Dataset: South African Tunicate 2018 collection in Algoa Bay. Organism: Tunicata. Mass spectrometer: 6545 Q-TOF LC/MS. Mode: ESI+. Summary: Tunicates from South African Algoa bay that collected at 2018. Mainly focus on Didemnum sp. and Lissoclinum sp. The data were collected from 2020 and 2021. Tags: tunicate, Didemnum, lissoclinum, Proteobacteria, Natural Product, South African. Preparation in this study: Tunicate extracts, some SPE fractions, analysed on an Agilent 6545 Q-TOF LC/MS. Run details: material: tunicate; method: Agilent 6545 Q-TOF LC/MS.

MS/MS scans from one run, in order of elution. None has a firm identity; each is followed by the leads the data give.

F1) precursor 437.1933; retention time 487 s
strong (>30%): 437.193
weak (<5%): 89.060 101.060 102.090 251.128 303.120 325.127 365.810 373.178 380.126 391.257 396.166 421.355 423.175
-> Ion formula probably C24H30NaO6+. This scan alone may not settle the call. Confidence 0.83.
Fragment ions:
437.193 = C24H30NaO6+ precursor
423.175 = C23H28NaO6+ loss of CH2
373.178 = C23H26NaO3+ loss of CH2O2 + H2O
303.120 = C15H20NaO5+
251.128 = C14H19O4+
101.060 = C5H9O2+

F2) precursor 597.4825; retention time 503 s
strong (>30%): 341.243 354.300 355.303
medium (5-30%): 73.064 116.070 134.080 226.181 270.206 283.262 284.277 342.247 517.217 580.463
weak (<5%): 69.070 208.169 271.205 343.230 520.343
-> C34H65N2O6+; most likely C34H64N2O6 as [M+H]+. No structure assigned. This ion alone may not settle the call. Confidence 0.74.
Fragment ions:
354.300 = C21H40NO3+
341.243 = C18H33N2O4+
283.262 = C18H35O2+
271.205 = C19H27O+
270.206 = C15H28NO3+
226.181 = C13H24NO2+
116.070 = C5H10NO2+
73.064 = C4H9O+
69.070 = C5H9+

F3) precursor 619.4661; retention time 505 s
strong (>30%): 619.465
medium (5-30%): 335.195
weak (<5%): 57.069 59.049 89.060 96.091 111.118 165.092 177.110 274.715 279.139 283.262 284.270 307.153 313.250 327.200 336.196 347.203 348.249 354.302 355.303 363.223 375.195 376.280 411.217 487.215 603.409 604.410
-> C34H64N2NaO6+; most likely C34H64N2O6 as [M+Na]+. No structure assigned. This scan alone may not settle the call. Confidence 0.74.
Fragment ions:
619.465 = C34H64N2NaO6+ precursor
363.223 = C18H32N2NaO4+
354.302 = C21H40NO3+
348.249 = C19H35NNaO3+
283.262 = C18H35O2+
279.139 = C19H19O2+
59.049 = C3H7O+
57.069 = C4H9+

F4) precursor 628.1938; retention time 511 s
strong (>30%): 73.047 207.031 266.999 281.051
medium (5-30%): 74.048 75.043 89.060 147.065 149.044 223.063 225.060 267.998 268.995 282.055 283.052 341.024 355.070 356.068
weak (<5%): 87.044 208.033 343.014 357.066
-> Fragments with one fitting formula: 89.060 C4H9O2+, 75.043 C3H7O2+.

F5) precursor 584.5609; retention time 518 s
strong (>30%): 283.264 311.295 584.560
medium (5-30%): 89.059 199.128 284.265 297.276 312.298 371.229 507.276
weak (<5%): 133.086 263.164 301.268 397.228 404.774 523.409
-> C36H74NO4+; most likely C36H70O4 as [M+NH4]+. No structure assigned. This scan alone may not settle the call. Confidence 0.74.
Possible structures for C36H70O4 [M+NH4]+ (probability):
2-hexadecanoyloxyethyl octadecanoate, CCCCCCCCCCCCCCCCCC(=O)OCCOC(=O)CCCCCCCCCCCCCCC 0.21
octadecanoyl octadecaneperoxoate, CCCCCCCCCCCCCCCCCC(=O)OOC(=O)CCCCCCCCCCCCCCCCC 0.06
3-hexadecanoyloxybutan-2-yl hexadecanoate, CCCCCCCCCCCCCCCC(=O)OC(C)C(C)OC(=O)CCCCCCCCCCCCCCC 0.04
something else 0.69
Fragment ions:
584.560 = C36H74NO4+ precursor
311.295 = C20H39O2+
283.264 = C18H35O2+

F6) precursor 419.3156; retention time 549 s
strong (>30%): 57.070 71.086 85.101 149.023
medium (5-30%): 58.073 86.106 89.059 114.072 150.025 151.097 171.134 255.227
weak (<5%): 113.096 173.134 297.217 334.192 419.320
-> Candidate ion formulas, none certain: C26H43O4+ (54% of fragment height). If right, neutral C26H42O4, [M+H]+. Under C26H43O4+: peaks explained: 151.097 C6H15O4+, 149.023 C8H5O3+, 85.101 C6H13+, 71.086 C5H11+, 57.070 C4H9+. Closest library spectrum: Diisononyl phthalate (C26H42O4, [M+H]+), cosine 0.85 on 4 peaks; too weak to name it.

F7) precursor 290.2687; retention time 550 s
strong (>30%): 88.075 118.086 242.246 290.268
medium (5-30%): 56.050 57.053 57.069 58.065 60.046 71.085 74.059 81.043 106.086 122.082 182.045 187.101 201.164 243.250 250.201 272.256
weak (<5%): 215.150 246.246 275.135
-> C16H36NO3+; most likely C16H35NO3 as [M+H]+. No structure assigned.

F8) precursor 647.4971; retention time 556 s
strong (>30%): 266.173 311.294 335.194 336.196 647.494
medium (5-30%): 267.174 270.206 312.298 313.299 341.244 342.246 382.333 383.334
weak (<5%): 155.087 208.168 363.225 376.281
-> C36H68N2NaO6+; most likely C36H68N2O6 as [M+Na]+. No structure assigned. Confidence 0.78.
Fragment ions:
647.494 = C36H68N2NaO6+ precursor
382.333 = C23H44NO3+
376.281 = C21H39NNaO3+
335.194 = C16H28N2NaO4+
311.294 = C20H39O2+
270.206 = C15H28NO3+
266.173 = C13H25NNaO3+
208.168 = C13H22NO+

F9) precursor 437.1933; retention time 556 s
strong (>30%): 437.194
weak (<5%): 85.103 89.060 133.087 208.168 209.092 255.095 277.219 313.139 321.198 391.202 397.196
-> Ion formula probably C24H30NaO6+. This scan alone may not settle the call.

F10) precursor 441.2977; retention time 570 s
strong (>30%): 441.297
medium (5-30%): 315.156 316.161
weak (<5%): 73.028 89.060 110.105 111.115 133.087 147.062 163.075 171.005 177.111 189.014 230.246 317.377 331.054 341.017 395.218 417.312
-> C26H42NaO4+; most likely C26H42O4 as [M+Na]+. No structure assigned. Class: Benzene and substituted derivatives. Confidence 0.80.
Possible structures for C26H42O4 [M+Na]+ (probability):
Diisononyl phthalate, CC(C)CCCCCCOC(=O)c1ccccc1C(=O)OCCCCCCC(C)C 0.30
Bis(3,5,5-trimethylhexyl) phthalate, CC(CCOC(=O)c1ccccc1C(=O)OCCC(C)CC(C)(C)C)CC(C)(C)C 0.05
Dinonyl phthalate, CCCCCCCCCOC(=O)c1ccccc1C(=O)OCCCCCCCCC 0.03
CCCCC(CC)CCOC(=O)c1ccccc1C(=O)OCC(C)CCC(C)CC 0.03
something else 0.59
Fragment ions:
441.297 = C26H42NaO4+ precursor
315.156 = C17H24NaO4+
163.075 = C10H11O2+
73.028 = C3H5O2+

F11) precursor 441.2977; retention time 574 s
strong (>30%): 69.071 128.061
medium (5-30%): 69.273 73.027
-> The ion is C26H42NaO4+. This scan alone may not settle the call.

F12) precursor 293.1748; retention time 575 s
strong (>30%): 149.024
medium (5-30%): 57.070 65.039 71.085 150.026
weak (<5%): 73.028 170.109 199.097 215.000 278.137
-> Tentatively 2-nonoxycarbonylbenzoic acid, CCCCCCCCCOC(=O)c1ccccc1C(=O)O or a related isomer (C17H24O4, [M+H]+). Class: Benzene and substituted derivatives. Confidence 0.51.
Possible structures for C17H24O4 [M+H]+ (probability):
monoisononyl phthalate, CC(C)CCCCCCOC(=O)c1ccccc1C(=O)O 0.18
2-nonoxycarbonylbenzoic acid, CCCCCCCCCOC(=O)c1ccccc1C(=O)O 0.17
something else 0.65
Fragment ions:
149.024 = C8H5O3+
73.028 = C3H5O2+
71.085 = C5H11+
65.039 = C5H5+
57.070 = C4H9+

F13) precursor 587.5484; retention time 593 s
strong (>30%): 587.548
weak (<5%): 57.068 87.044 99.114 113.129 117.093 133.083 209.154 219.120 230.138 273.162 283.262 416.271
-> Ion formula probably C36H72N2NaO2+. This ion alone may not settle the call.

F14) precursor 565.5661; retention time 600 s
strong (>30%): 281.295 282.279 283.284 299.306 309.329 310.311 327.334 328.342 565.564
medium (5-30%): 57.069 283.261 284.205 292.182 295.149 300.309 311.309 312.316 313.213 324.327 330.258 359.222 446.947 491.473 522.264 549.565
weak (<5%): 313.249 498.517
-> The ion is C36H73N2O2+. This scan alone may not settle the call.

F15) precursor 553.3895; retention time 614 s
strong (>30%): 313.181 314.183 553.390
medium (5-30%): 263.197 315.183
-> C30H58NaO5S+; most likely C30H58O5S as [M+Na]+. No structure assigned. Confidence 0.71.
Possible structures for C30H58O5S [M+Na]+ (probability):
Didodecyl 3,3'-sulphinylbispropionate, CCCCCCCCCCCCOC(=O)CC[S+]([O-])CCC(=O)OCCCCCCCCCCCC 0.21
something else 0.79
Fragment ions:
553.390 = C30H58NaO5S+ precursor
313.181 = C15H30NaO3S+
263.197 = C15H28NaO2+

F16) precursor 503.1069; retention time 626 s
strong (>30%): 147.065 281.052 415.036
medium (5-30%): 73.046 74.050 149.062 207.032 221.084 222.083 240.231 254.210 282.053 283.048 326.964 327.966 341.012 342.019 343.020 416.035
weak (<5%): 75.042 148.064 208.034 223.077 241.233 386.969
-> Likely siloxane background ion. Confidence 0.95.

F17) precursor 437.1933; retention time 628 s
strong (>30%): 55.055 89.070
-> Ion formula probably C24H30NaO6+. This scan alone may not settle the call. Confidence 0.89.
Fragment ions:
55.055 = C4H7+

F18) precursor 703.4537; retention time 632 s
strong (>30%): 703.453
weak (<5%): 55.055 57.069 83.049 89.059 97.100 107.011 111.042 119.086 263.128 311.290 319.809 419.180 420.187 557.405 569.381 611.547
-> C42H64NaO7+; most likely C42H64O7 as [M+Na]+. No structure assigned. This scan alone may not settle the call. Confidence 0.78.
Possible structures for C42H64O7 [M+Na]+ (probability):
CCCCCCCCCCCCCCCCCC(=O)OCC(O)C1OC(c2ccc(C)c(C)c2)OC2COC(c3ccc(C)c(C)c3)OC21 0.35
something else 0.65
Fragment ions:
703.453 = C42H64NaO7+ precursor
263.128 = C15H19O4+
119.086 = C9H11+
111.042 = C4H8NaO2+
107.011 = C4H4NaO2+
83.049 = C5H7O+
57.069 = C4H9+
55.055 = C4H7+

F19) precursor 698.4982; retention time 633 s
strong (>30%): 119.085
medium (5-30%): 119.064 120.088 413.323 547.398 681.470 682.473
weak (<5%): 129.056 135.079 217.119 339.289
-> Ion formula probably C42H68NO7+. Confidence 0.72.
Possible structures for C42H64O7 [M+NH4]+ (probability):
CCCCCCCCCCCCCCCCCC(=O)OCC(O)C1OC(c2ccc(C)c(C)c2)OC2COC(c3ccc(C)c(C)c3)OC21 0.33
something else 0.67
Fragment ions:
681.470 = C42H65O7+ loss of NH3
547.398 = C33H55O6+
339.289 = C21H39O3+
119.085 = C9H11+
